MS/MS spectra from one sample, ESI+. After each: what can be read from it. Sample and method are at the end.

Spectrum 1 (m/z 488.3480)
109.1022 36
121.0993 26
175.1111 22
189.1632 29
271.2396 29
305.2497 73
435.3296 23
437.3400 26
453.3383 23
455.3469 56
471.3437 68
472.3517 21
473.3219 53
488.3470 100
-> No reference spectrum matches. No confident formula. tR 5.5 min.

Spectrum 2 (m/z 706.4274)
184.0719 100 C5H15NO4P+
688.4123 7 C35H63NO10P+
706.4219 24 C35H65NO11P+ (precursor)
-> Best ion formula, uncertain: C35H65NO11P+. tR 5.5 min.

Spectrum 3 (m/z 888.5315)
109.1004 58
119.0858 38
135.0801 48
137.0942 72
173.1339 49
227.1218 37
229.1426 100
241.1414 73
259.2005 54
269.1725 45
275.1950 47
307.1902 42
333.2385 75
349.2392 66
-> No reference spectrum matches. No confident formula. By mass alone: 135.0801 C9H11O+, 109.1004 C8H13+. tR 6.2 min.

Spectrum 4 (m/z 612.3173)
105.0316 18
253.1572 59 C18H21O+
267.1725 36 C19H23O+
271.1706 22
277.1562 38 C20H21O+
285.1820 66 C19H25O2+
295.1681 100 C20H23O2+
313.1771 64 C20H25O3+
353.2092 18 C23H29O3+
355.1930 17 C15H31O9+
399.1893 20
407.2223 78
417.2017 51 C27H29O4+
435.2176 42
-> Best ion formula, uncertain: C34H46NO9+. Estimated probability 0.57. tR 6.1 min.

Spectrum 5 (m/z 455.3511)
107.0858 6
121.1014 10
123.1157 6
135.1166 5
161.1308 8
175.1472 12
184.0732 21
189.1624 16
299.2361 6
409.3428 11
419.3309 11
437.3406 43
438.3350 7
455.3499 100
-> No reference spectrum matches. No confident formula. Mass differences fit CH2O2 to 409.3428. By mass alone: 135.1166 C10H15+, 123.1157 C9H15+. tR 6.3 min.

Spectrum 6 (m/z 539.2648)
105.0334 25 C7H5O+
107.0830 22
161.1289 16
167.0695 25 C9H11O3+
227.1777 19 C17H23+
251.1792 30
255.1399 19
255.1768 19
269.1888 60 C19H25O+
279.1736 53 C20H23O+
287.1983 18 C19H27O2+
297.1844 100
329.2051 17
357.2029 47 C22H29O4+
-> Best ion formula, uncertain: C31H39O8+. Estimated probability 0.81. tR 6.0 min.

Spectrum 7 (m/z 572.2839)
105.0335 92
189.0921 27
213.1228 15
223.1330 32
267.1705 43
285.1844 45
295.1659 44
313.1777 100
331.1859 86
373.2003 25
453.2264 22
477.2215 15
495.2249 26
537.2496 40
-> Ion formula C31H42NO9+; adduct and structure open. tR 5.8 min.

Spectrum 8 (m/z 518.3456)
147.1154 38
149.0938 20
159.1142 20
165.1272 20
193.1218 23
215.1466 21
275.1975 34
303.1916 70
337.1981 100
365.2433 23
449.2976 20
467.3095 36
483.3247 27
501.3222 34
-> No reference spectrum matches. No confident formula. By mass alone: 147.1154 C11H15+. tR 5.8 min.

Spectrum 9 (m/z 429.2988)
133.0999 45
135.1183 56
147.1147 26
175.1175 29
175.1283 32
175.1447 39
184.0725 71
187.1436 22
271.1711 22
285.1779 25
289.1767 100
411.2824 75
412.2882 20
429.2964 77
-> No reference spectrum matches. No confident formula. By mass alone: 133.0999 C10H13+. tR 5.9 min.

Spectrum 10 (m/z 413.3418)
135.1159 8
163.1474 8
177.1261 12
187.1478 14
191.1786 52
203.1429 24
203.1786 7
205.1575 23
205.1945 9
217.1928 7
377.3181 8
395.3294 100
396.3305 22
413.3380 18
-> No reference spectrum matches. Candidate ion formulas, none certain: C28H45O2+ (score 0.91, explains 74%). Assuming C28H45O2+: peaks explained: 395.3294 C28H43O+, 377.3181 C28H41+, 217.1928 C16H25+, 205.1945 C15H25+, 205.1575 C14H21O+, 203.1786 C15H23+, 191.1786 C14H23+, 187.1478 C14H19+, 177.1261 C12H17O+, 163.1474 C12H19+, 135.1159 C10H15+. Mass differences fit H2O to 395.3294. tR 6.4 min.

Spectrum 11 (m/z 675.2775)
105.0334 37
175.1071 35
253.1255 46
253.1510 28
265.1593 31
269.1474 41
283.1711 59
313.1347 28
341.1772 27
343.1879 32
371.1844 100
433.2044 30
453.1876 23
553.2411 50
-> Best ion formula, uncertain: C38H43O11+. tR 5.4 min.

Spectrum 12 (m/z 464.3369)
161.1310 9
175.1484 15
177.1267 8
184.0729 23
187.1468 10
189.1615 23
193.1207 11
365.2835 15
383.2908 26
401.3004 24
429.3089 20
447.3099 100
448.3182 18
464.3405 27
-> Best ion formula, uncertain: C27H46NO5+. tR 5.7 min.

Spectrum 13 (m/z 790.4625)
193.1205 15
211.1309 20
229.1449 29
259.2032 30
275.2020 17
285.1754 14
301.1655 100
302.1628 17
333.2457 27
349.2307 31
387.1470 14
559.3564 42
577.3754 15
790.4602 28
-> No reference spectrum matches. No confident formula. tR 5.5 min.

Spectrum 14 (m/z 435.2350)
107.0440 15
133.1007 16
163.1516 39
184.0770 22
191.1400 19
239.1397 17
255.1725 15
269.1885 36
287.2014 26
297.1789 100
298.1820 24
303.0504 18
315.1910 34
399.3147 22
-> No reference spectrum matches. No confident formula. By mass alone: 133.1007 C10H13+. tR 6.0 min.

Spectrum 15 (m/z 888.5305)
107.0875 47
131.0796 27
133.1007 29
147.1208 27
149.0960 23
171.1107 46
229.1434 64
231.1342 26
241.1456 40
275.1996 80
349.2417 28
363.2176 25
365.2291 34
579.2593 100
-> Best ion formula, uncertain: C45H78NO16+. tR 5.4 min.

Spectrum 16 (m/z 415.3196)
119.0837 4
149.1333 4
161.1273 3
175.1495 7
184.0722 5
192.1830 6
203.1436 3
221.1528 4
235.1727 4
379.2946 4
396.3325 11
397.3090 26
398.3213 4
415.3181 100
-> Ion formula C27H43O3+; adduct and structure open. tR 6.3 min.

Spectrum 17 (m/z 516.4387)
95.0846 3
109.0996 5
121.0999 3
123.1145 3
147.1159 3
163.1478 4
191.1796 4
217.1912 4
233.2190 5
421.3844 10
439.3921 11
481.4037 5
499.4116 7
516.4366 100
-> Best ion formula, uncertain: C33H58NO3+. tR 6.3 min.

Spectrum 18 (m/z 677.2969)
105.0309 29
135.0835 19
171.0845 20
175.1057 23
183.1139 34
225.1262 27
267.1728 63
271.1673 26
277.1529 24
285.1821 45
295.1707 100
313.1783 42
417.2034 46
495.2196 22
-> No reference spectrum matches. No confident formula. tR 6.3 min.

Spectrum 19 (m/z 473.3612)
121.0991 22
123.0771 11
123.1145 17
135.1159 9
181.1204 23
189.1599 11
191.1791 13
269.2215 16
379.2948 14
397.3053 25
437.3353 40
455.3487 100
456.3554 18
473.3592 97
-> Best ion formula, uncertain: C30H49O4+. This ion alone may not settle the call. tR 5.8 min.

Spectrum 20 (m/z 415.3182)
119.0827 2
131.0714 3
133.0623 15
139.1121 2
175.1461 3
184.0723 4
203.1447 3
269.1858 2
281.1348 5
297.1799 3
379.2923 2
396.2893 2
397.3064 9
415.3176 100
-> Best ion formula, uncertain: C27H43O3+. A better scan would help confirm this. tR 5.5 min.

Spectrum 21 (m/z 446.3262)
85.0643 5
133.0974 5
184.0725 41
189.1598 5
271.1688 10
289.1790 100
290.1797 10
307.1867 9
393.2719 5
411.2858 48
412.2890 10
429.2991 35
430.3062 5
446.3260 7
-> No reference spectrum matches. Candidate ion formulas, none certain: C27H44NO4+ (score 0.86, explains 58%). Assuming C27H44NO4+: assigned ions: 429.2991 C27H41O4+, 411.2858 C27H39O3+, 289.1790 C18H25O3+, 271.1688 C18H23O2+, 85.0643 C5H9O+. Mass differences fit NH3 to 429.2991, H2O + NH3 to 411.2858. tR 6.0 min.

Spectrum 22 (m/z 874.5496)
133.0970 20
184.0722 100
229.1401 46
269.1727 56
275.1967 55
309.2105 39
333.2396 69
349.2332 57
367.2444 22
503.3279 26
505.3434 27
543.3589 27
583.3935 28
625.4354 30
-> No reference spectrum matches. No confident formula. tR 5.8 min.

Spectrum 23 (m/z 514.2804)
105.0327 30 C7H5O+
107.0492 40 C7H7O+
201.0916 8
207.1348 8
269.1857 8
279.1736 8 C20H23O+
297.1850 41
313.1399 8
315.1942 100 C20H27O3+
316.1995 11
333.2078 19 C23H27NO+•
437.2318 14
455.2394 17 C27H35O6+
479.2419 50 C29H35O6+
-> Likely formula C29H36O7 ([M+NH4]+, ion C29H40NO7+). Class: Prenol lipids. Estimated probability 0.81. tR 5.7 min.

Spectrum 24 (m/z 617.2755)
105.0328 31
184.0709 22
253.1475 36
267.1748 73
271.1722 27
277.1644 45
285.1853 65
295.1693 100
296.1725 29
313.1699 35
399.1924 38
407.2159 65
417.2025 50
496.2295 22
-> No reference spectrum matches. No confident formula. tR 6.3 min.

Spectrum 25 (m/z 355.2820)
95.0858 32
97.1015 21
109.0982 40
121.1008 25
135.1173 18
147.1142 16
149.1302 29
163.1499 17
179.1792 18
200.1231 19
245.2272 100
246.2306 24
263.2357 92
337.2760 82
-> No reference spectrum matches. No confident formula. tR 6.0 min.

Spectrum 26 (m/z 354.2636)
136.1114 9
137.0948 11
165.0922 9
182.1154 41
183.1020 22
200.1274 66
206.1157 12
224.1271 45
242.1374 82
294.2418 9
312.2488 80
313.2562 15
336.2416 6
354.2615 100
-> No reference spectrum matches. No confident formula. Mass differences fit C2H4O2 to 294.2418. By mass alone: 136.1114 C9H14N+. tR 6.2 min.

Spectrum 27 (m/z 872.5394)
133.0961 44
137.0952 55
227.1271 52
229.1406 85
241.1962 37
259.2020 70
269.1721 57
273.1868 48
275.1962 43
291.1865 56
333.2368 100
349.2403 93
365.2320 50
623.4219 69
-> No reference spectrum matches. No confident formula. By mass alone: 137.0952 C9H13O+, 133.0961 C5H13N2O2+. tR 5.9 min.

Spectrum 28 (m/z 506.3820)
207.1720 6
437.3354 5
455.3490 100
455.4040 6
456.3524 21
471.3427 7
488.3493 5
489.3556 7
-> Likely formula C30H48O5 ([M+NH4]+, ion C30H52NO5+). tR 6.4 min.

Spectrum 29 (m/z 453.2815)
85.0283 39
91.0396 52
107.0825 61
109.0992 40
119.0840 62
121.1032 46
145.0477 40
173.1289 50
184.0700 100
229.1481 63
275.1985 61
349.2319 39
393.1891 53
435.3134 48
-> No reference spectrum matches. No confident formula. By mass alone: 85.0283 C4H5O2+. tR 5.7 min.

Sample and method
Organism: Euphorbia acanthothamnos
Mass spectrometer: maXis
Sample metadata: material: whole plant, pooled specimens; setting: botanical garden greenhouse; extract: ethyl acetate then acetonitrile; method: LC-MS/MS reverse phase C18, ESI positive, qTOF maXis II
Project: Metabolomic profiles of 43 Euphorbia species
